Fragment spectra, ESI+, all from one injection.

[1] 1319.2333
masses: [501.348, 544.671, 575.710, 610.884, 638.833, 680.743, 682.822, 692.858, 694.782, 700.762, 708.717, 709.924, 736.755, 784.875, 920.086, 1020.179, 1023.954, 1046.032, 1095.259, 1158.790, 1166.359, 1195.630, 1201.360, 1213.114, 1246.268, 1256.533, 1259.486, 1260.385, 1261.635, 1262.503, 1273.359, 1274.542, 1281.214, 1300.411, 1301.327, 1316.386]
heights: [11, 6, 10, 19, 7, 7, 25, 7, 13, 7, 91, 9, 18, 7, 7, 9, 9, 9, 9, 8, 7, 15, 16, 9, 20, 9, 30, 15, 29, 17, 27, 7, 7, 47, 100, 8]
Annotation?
Best ion formula, uncertain: C90H160NO4+. This ion alone may not settle the call. Some main peaks are unassigned, so the spectrum may be mixed. Eluted at 4402 s.

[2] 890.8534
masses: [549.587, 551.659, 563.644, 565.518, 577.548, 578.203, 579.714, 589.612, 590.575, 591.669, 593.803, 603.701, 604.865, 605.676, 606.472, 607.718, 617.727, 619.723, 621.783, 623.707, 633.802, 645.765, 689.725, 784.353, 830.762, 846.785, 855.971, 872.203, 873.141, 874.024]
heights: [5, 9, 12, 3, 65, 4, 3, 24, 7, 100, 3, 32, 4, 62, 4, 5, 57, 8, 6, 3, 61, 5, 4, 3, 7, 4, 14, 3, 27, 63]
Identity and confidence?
Best ion formula, uncertain: C57H112NO5+. Eluted at 4407 s.

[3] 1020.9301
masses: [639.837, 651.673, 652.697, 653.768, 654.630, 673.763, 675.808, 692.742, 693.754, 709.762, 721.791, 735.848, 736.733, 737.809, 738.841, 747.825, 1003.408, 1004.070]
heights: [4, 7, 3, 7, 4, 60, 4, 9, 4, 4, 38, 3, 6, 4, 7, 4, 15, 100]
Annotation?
Best ion formula, uncertain: C67H122NO5+. A better scan would help confirm this. Eluted at 4408 s.

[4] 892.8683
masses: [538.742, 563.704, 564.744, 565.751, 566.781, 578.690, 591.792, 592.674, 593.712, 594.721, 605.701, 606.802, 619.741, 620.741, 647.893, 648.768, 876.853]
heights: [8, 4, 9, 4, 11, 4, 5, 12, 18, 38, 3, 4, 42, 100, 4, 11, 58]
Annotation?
Best ion formula, uncertain: C57H114NO5+. A better scan would help confirm this. Eluted at 4412 s.

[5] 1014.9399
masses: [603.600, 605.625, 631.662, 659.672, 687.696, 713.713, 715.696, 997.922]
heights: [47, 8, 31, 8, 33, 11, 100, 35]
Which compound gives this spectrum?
Composition C65H124NO6+; not identified further. Likely class: Glycerolipids. A better scan would help confirm this. Estimated probability 0.98. Eluted at 4414 s.
Peak formulas, by exact mass: m/z 605.625 C41H81O2+ | m/z 659.672 C45H87O2+ | m/z 715.696 C48H91O3+

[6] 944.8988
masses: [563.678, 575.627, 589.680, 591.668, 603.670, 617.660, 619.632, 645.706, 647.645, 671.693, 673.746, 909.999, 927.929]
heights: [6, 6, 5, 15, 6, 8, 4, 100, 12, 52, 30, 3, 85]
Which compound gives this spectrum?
Best ion formula, uncertain: C61H118NO5+. A better scan would help confirm this. Eluted at 4413 s.

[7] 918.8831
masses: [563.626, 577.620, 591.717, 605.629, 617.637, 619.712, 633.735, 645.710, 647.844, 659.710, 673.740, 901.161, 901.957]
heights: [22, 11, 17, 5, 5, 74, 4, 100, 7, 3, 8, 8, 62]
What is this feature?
Best ion formula, uncertain: C59H116NO5+. A better scan would help confirm this. Eluted at 4406 s.

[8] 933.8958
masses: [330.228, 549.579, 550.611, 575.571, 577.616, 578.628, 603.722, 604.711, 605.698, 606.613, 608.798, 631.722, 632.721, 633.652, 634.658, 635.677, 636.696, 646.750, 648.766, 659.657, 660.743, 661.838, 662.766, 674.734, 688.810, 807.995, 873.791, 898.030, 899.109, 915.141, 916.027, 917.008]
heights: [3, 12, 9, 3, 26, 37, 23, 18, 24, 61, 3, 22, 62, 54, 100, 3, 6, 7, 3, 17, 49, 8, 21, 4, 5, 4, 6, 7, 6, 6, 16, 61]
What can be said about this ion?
Best ion formula, uncertain: C59H117N2O5+. A better scan would help confirm this. Eluted at 4418 s.

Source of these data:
Organism or sample type: Homo sapiens
Mass spectrometer: LTQ Orbitrap Velos
Preparation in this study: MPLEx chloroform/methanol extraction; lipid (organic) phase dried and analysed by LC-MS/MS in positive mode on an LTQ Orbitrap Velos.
Treatment: MERS-CoV expressing RFP infection
Method: lipidomics, positive mode
Material: Calu-3 2B4 cells
Time: 3 hours
Study: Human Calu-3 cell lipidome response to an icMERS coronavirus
